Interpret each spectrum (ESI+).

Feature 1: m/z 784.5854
LARGE (over 25%) | 146.982 [C2H5NaO4P+]; 579.537 [C37H71O4+]; 601.520
MEDIUM (5 to 25%) | 725.513 [C39H75NaO8P+ loss of C3H9N]; 784.587 [precursor]
SMALL (up to 5%) | 95.086; 109.102; 184.074; 239.238; 267.270; 441.240 [C21H39NaO6P+]; 469.271
-> Tentative composition C42H84NNaO8P+. Likely class: Glycerophospholipids. (p = 0.63). tR 22.1 min.

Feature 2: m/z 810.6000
LARGE (over 25%) | 146.982 [C2H5NaO4P+]; 605.553; 627.535; 751.527 [C41H77NaO8P+ loss of C3H9N]
MEDIUM (5 to 25%) | 467.255 [C23H41NaO6P+]; 810.601 [precursor]
SMALL (up to 5%) | 95.086; 97.101; 184.074; 265.254; 267.270; 469.270; 504.346; 506.362; 526.330
-> Tentative composition C44H86NNaO8P+. This scan alone may not settle the call. (p = 0.85). tR 22.3 min.

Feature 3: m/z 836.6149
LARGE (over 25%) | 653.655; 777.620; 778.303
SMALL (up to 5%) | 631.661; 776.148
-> Tentative composition C46H88NNaO8P+. This scan alone may not settle the call. tR 22.4 min.

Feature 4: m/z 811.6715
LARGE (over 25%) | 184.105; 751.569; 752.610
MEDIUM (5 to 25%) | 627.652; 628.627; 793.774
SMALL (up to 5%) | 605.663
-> Tentative composition C47H92N2O6P+. This scan alone may not settle the call. Some main peaks are unassigned, so the spectrum may be mixed. tR 22.5 min.

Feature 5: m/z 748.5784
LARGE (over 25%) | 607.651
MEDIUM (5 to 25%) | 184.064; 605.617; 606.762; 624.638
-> Tentative composition C41H81NO8P+. What was isolated is the M+2 isotope of that ion. tR 22.5 min.

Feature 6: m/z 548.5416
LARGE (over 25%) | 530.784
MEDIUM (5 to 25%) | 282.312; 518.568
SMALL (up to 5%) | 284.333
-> Likely inorganic or metal-containing ion. (p = 0.65). tR 22.6 min.

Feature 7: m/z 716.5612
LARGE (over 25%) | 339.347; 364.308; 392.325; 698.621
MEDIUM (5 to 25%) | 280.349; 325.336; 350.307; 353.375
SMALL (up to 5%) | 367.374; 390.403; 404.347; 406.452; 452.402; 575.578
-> Composition C40H79NO7P+; not identified further. This scan alone may not settle the call. tR 22.6 min.

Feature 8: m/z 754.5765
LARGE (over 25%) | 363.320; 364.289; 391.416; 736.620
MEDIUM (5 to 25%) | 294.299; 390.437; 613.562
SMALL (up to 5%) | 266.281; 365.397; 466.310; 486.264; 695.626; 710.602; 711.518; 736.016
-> Composition C43H81NO7P+; not identified further. This scan alone may not settle the call. (p = 0.98). tR 22.6 min.

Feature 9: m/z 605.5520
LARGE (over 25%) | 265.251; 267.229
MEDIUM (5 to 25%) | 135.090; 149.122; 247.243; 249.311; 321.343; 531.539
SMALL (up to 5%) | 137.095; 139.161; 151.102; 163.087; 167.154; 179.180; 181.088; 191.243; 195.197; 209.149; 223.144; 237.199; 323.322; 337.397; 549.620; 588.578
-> Tentative composition C39H73O4+. tR 22.6 min.

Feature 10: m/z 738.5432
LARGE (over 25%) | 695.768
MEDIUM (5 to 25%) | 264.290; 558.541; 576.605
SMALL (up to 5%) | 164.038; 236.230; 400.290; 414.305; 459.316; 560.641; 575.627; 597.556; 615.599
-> Composition C40H78NNaO7P+; not identified further. This scan alone may not settle the call. Some main peaks are unassigned, so the spectrum may be mixed. tR 22.7 min.

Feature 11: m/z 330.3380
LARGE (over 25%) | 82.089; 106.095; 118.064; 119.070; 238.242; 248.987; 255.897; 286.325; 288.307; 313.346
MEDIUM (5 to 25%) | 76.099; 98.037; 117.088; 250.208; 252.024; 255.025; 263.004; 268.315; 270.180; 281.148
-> Tentative composition C20H44NO2+. Some main peaks are unassigned, so the spectrum may be mixed. tR 22.7 min.

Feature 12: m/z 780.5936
LARGE (over 25%) | 364.241; 390.302 [C24H40NO3+]; 391.324; 417.334; 762.614
MEDIUM (5 to 25%) | 389.421; 392.283; 639.615
SMALL (up to 5%) | 292.239; 364.864; 418.410; 638.915; 721.523; 736.556; 737.615; 761.990
-> Tentative composition C45H83NO7P+. This scan alone may not settle the call. (p = 0.69). tR 22.7 min.

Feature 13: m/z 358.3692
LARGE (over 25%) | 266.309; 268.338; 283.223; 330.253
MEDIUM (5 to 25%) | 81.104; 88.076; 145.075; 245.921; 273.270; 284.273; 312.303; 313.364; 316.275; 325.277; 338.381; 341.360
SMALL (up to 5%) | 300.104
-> Composition C22H48NO2+; not identified further. tR 22.7 min.

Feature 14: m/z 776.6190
LARGE (over 25%) | 184.041 [C11H6NO2+]; 733.518
MEDIUM (5 to 25%) | 635.586
SMALL (up to 5%) | 185.102; 392.294; 414.338; 465.260; 651.715; 653.672; 718.423
-> Likely the lipid PE 38:0 (C43H86NO8P, [M+H]+). This scan alone may not settle the call. (p = 0.74). tR 22.8 min.

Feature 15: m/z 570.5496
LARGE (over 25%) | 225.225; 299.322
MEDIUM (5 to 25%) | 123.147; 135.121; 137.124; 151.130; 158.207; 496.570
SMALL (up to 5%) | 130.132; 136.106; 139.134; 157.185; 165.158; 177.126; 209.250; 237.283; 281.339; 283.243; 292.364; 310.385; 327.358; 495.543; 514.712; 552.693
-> Tentative composition C35H72NO4+. This scan alone may not settle the call. Some main peaks are unassigned, so the spectrum may be mixed. tR 22.8 min.

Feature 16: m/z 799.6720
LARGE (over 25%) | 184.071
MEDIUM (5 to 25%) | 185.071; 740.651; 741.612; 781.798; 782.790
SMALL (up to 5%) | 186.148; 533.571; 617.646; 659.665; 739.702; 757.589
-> Composition C46H92N2O6P+; not identified further. This scan alone may not settle the call. tR 22.9 min.

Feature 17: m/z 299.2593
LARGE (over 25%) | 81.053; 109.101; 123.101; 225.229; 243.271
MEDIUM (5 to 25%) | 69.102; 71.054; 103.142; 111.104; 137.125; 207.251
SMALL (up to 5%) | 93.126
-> Tentative composition C18H35O3+. Some main peaks are unassigned, so the spectrum may be mixed. tR 22.9 min.

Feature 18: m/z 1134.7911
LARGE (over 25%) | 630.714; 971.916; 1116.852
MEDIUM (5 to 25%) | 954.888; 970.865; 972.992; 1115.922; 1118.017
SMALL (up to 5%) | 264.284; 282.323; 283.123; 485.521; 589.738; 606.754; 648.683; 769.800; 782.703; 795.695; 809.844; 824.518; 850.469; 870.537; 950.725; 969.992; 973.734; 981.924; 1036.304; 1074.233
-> Tentative composition C60H112NO18+. This scan alone may not settle the call. tR 22.9 min.

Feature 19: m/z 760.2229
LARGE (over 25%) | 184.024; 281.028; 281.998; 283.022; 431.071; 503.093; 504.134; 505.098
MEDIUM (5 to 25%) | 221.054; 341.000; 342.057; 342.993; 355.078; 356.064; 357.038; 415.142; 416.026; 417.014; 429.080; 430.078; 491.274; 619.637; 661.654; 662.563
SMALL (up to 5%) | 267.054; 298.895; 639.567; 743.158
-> Likely siloxane background ion. This scan alone may not settle the call. (p = 0.93). tR 23.0 min.

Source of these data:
Sample origin: Homo sapiens
MS platform: LTQ Orbitrap Velos
Run details: strain: HEK293T; treatment: viral protein NSP13 plasmid; time: 48 h; material: cells
Title: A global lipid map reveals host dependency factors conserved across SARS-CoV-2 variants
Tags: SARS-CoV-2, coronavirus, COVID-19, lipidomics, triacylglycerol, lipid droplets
